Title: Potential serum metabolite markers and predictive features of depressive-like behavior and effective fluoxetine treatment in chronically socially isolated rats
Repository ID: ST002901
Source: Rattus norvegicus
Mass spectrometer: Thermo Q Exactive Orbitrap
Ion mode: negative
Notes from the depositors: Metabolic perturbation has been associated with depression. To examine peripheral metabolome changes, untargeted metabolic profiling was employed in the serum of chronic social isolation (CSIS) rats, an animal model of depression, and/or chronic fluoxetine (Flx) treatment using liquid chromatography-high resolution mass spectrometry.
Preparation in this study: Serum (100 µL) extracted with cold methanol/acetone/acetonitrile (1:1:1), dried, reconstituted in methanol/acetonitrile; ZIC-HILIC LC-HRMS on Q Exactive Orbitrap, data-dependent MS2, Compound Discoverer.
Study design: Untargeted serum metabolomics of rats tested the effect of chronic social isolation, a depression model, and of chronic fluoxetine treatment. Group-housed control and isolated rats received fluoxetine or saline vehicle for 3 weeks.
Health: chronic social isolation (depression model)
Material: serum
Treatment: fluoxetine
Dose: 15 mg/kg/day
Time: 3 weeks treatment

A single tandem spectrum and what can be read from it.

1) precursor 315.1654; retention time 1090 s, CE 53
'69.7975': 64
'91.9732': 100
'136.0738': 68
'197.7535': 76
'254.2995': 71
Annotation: Ion formula probably C12H27O9-. A better scan would help confirm this. Much of the strong signal is not assigned to this ion.
